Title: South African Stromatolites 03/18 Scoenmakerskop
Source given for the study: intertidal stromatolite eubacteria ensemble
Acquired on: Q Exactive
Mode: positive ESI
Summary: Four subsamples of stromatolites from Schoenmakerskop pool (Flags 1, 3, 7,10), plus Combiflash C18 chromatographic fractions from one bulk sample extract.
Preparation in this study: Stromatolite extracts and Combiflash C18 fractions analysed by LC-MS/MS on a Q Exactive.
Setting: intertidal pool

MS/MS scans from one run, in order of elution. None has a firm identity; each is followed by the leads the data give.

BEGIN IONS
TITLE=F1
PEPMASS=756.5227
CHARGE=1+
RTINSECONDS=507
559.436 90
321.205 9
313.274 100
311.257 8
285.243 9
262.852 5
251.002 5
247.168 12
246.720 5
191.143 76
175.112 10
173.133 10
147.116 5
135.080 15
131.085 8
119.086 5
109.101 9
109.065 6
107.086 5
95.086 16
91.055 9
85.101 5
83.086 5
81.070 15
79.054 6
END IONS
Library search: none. No confident formula. Low-mass fragments fit 173.133 C13H17+, 135.080 C9H11O+, 109.101 C8H13+, 109.065 C7H9O+, 95.086 C7H11+, 91.055 C7H7+, 85.101 C6H13+, 81.070 C6H9+, 79.054 C6H7+.

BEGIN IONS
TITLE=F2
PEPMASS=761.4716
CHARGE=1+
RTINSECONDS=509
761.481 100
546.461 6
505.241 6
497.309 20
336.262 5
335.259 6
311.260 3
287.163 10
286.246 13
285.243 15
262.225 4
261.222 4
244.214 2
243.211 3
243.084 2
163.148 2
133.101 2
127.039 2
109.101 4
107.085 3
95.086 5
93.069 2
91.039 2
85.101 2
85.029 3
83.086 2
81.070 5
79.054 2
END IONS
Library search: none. No confident formula. Low-mass fragments fit 163.148 C12H19+, 133.101 C10H13+, 127.039 C6H7O3+, 109.101 C8H13+, 107.085 C8H11+, 95.086 C7H11+, 91.039 C3H7O3+, 85.101 C6H13+, 85.029 C4H5O2+, 83.086 C6H11+, 81.070 C6H9+, 79.054 C6H7+.

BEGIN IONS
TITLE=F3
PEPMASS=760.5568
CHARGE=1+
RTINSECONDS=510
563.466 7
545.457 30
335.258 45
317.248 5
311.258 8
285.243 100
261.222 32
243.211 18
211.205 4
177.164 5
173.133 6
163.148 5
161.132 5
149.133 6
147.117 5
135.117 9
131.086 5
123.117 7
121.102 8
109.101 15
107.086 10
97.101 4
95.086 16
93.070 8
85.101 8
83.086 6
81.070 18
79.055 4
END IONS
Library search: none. No confident formula. Low-mass fragments fit 173.133 C13H17+, 149.133 C11H17+, 135.117 C10H15+, 123.117 C9H15+, 121.102 C9H13+, 109.101 C8H13+, 107.086 C8H11+, 95.086 C7H11+, 93.070 C7H9+, 85.101 C6H13+, 83.086 C6H11+, 81.070 C6H9+.

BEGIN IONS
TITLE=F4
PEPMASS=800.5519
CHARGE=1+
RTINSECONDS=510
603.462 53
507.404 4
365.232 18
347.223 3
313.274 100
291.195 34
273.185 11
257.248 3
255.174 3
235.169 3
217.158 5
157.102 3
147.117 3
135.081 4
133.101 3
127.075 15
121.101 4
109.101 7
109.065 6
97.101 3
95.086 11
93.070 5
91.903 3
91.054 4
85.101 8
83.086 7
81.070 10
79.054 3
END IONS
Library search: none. No confident formula. Low-mass fragments fit 127.075 C7H11O2+, 109.101 C8H13+, 109.065 C7H9O+, 95.086 C7H11+, 93.070 C7H9+, 85.101 C6H13+, 83.086 C6H11+, 81.070 C6H9+.

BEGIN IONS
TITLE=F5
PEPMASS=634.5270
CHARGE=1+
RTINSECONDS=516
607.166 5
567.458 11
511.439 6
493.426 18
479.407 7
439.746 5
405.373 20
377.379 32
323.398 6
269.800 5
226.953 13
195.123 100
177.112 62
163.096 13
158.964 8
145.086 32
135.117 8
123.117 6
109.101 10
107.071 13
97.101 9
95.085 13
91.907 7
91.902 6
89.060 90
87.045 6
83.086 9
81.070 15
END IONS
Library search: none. Ranked ion formulas (unconfirmed): C35H72NO8+, score 0.22. Low-mass fragments fit 145.086 C7H13O3+, 135.117 C10H15+, 123.117 C9H15+, 109.101 C8H13+, 107.071 C4H11O3+, 97.101 C7H13+, 95.085 C7H11+, 89.060 C4H9O2+, 87.045 C4H7O2+, 83.086 C6H11+, 81.070 C6H9+. Commonly read as 89.060 (polyethylene glycol unit), though other structures fit.

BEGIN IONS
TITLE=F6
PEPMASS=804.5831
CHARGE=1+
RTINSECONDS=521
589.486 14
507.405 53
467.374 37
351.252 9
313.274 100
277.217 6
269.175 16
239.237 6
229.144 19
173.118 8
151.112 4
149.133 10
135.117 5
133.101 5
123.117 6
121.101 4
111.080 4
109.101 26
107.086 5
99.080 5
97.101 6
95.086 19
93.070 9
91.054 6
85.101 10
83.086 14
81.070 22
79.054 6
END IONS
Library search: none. No confident formula. Low-mass fragments fit 173.118 C9H17O3+, 149.133 C11H17+, 123.117 C9H15+, 109.101 C8H13+, 99.080 C6H11O+, 97.101 C7H13+, 95.086 C7H11+, 93.070 C7H9+, 91.054 C7H7+, 85.101 C6H13+, 83.086 C6H11+, 81.070 C6H9+, 79.054 C6H7+.

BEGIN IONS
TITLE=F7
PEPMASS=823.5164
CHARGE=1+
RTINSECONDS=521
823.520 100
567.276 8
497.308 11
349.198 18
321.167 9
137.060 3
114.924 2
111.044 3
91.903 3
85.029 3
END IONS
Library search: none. No confident formula. Low-mass fragments fit 111.044 C6H7O2+, 85.029 C4H5O2+.

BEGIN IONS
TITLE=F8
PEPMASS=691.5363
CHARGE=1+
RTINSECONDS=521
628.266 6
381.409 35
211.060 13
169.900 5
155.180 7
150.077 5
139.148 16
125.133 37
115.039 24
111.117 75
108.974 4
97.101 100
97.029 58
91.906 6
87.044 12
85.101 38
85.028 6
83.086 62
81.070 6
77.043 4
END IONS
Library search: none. Ranked ion formulas (unconfirmed): C38H75O10+, score 0.60. If right, neutral C38H74O10, [M+H]+. If C38H75O10+: fragments: 381.409 C26H53O+, 211.060 C10H11O5+, 155.180 C11H23+, 139.148 C10H19+, 125.133 C9H17+, 115.039 C5H7O3+, 111.117 C8H15+, 97.101 C7H13+, 97.029 C5H5O2+, 87.044 C4H7O2+, 85.101 C6H13+, 85.028 C4H5O2+, 83.086 C6H11+, 81.070 C6H9+.

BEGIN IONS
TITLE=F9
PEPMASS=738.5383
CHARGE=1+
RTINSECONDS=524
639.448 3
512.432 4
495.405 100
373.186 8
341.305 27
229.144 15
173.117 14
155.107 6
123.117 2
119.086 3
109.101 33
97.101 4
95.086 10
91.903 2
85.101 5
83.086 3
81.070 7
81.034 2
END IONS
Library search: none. No confident formula. Low-mass fragments fit 173.117 C9H17O3+, 155.107 C9H15O2+, 109.101 C8H13+, 95.086 C7H11+, 81.070 C6H9+.

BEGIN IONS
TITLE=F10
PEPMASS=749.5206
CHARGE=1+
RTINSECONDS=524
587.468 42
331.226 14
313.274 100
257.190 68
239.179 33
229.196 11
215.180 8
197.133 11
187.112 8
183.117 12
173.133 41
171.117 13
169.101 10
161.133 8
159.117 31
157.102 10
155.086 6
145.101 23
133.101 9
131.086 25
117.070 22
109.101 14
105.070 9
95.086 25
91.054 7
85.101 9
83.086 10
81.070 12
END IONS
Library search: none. Ranked ion formulas (unconfirmed): C43H73O10+, score 0.78. If right, neutral C43H72O10, [M+H]+. If C43H73O10+: fragments: 587.468 C37H63O5+, 331.226 C21H31O3+, 313.274 C19H37O3+, 257.190 C18H25O+, 239.179 C18H23+, 229.196 C17H25+, 215.180 C16H23+, 197.133 C15H17+, 187.112 C13H15O+, 183.117 C14H15+, 173.133 C13H17+, 171.117 C13H15+, 169.101 C13H13+, 161.133 C12H17+, 159.117 C12H15+, 157.102 C12H13+, 155.086 C12H11+, 145.101 C11H13+, 133.101 C10H13+, 131.086 C10H11+, 117.070 C9H9+, 109.101 C8H13+, 105.070 C8H9+, 95.086 C7H11+, 91.054 C7H7+, 85.101 C6H13+, 83.086 C6H11+, 81.070 C6H9+. Losses from the precursor: C6H10O5 to 587.468.

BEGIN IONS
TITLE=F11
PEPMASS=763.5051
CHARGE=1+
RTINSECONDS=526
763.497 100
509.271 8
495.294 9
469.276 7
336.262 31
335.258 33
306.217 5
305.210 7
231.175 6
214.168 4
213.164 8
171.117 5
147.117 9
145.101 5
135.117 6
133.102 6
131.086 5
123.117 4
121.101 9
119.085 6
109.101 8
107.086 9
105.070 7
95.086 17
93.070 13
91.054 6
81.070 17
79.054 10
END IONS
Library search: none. No confident formula. Low-mass fragments fit 171.117 C13H15+, 147.117 C11H15+, 145.101 C11H13+, 135.117 C10H15+, 133.102 C10H13+, 131.086 C10H11+, 123.117 C9H15+, 121.101 C9H13+, 119.085 C9H11+, 109.101 C8H13+, 107.086 C8H11+, 105.070 C8H9+, 95.086 C7H11+, 93.070 C7H9+, 91.054 C7H7+, 81.070 C6H9+, 79.054 C6H7+. Commonly read as 91.054 (benzyl or tropylium), though other structures fit.

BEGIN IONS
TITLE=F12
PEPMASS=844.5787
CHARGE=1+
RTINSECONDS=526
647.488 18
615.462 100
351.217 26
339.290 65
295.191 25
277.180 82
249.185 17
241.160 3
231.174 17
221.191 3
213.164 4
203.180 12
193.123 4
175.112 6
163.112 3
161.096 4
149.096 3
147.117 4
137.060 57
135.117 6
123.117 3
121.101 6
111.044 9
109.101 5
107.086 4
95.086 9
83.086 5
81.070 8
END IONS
Best ion formula, uncertain: C45H82NO13+.
Assigned peaks: 81.070 C6H9+; 83.086 C6H11+; 95.086 C7H11+; 109.101 C8H13+; 111.044 C6H7O2+; 121.101 C9H13+; 135.117 C10H15+; 137.060 C8H9O2+; 161.096 C11H13O+; 175.112 C12H15O+; 203.180 C15H23+; 231.174 C16H23O+; 249.185 C16H25O2+; 277.180 C17H25O3+; 295.191 C17H27O4+; 339.290 C21H39O3+; 351.217 C20H31O5+; 647.488 C39H67O7+ loss of C6H15NO6

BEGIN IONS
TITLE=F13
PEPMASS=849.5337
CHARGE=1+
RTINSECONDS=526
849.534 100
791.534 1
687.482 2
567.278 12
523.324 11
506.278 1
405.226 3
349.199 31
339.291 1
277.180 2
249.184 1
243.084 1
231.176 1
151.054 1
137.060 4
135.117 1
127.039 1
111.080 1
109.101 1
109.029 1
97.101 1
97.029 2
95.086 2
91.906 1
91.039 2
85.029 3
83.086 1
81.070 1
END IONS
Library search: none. No confident formula. Low-mass fragments fit 97.029 C5H5O2+, 95.086 C7H11+, 85.029 C4H5O2+.

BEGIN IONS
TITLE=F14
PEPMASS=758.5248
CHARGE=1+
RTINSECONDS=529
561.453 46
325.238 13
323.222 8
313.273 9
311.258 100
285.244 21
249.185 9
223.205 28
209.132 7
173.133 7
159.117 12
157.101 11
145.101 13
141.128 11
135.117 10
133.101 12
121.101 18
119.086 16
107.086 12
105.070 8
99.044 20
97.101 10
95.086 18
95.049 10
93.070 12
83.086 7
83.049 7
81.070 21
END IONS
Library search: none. No confident formula. Low-mass fragments fit 173.133 C13H17+, 159.117 C12H15+, 157.101 C12H13+, 145.101 C11H13+, 141.128 C9H17O+, 135.117 C10H15+, 133.101 C10H13+, 121.101 C9H13+, 119.086 C9H11+, 107.086 C8H11+, 105.070 C8H9+, 99.044 C5H7O2+, 97.101 C7H13+, 95.086 C7H11+, 95.049 C6H7O+, 93.070 C7H9+, 83.086 C6H11+, 83.049 C5H7O+, 81.070 C6H9+.

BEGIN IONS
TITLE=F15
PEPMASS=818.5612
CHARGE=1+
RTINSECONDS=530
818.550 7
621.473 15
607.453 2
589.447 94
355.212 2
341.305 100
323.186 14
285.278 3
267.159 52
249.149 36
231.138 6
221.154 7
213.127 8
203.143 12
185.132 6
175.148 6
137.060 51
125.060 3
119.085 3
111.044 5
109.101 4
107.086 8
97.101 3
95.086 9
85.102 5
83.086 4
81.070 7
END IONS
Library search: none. No confident formula. Low-mass fragments fit 111.044 C6H7O2+, 107.086 C8H11+, 95.086 C7H11+, 85.102 C6H13+, 81.070 C6H9+.

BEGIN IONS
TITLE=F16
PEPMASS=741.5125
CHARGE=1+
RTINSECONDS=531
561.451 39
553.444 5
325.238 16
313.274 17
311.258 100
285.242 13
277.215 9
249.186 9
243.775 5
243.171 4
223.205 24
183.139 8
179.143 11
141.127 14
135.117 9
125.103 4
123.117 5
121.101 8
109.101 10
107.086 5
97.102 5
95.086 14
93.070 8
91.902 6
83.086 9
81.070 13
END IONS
Best ion formula, uncertain: C41H73O11+.
Assigned peaks: 81.070 C6H9+; 83.086 C6H11+; 93.070 C7H9+; 95.086 C7H11+; 97.102 C7H13+; 107.086 C8H11+; 109.101 C8H13+; 121.101 C9H13+; 123.117 C9H15+; 135.117 C10H15+; 141.127 C9H17O+; 179.143 C12H19O+; 183.139 C11H19O2+; 223.205 C15H27O+; 249.186 C16H25O2+; 285.242 C17H33O3+; 311.258 C19H35O3+; 313.274 C19H37O3+; 325.238 C19H33O4+; 561.451 C35H61O5+ loss of C6H12O6

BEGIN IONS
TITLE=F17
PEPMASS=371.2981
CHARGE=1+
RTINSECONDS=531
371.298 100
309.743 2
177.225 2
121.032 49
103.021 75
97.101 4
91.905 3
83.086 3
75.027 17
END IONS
Ion C22H43O2S+, likely [M+H]+ of C22H42O2S; structure open. Likely class: Fatty Acyls.
Assigned peaks: 75.027 C3H7S+; 83.086 C6H11+; 97.101 C7H13+; 103.021 C4H7OS+; 121.032 C4H9O2S+; 371.298 C22H43O2S+ precursor
Structure candidates for C22H42O2S [M+H]+, most likely first: 21% octadec-9-enyl 4-sulfanylbutanoate, CCCCCCCCC=CCCCCCCCCOC(=O)CCCS; 3% CCCCCCCCC=CCCCCCCCCOC(=O)CCSC (in silico); 76% not listed

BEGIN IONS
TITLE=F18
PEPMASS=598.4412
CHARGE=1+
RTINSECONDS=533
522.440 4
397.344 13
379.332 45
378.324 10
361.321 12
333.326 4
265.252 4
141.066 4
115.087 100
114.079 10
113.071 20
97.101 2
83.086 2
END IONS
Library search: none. No confident formula. Low-mass fragments fit 115.087 C5H11N2O+, 113.071 C5H9N2O+.

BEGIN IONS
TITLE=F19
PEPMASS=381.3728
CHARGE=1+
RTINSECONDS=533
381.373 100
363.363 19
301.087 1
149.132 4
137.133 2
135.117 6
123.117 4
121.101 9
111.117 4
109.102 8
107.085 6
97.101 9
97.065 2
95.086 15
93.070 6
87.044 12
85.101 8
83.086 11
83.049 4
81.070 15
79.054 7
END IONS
Likely the lipid FA 25:1 (C25H48O2, [M+H]+).
Assigned peaks: 79.054 C6H7+; 81.070 C6H9+; 83.049 C5H7O+; 83.086 C6H11+; 85.101 C6H13+; 87.044 C4H7O2+; 93.070 C7H9+; 95.086 C7H11+; 97.065 C6H9O+; 97.101 C7H13+; 107.085 C8H11+; 109.102 C8H13+; 111.117 C8H15+; 121.101 C9H13+; 123.117 C9H15+; 135.117 C10H15+; 137.133 C10H17+; 149.132 C11H17+; 363.363 C25H47O+ loss of H2O; 381.373 C25H49O2+ precursor
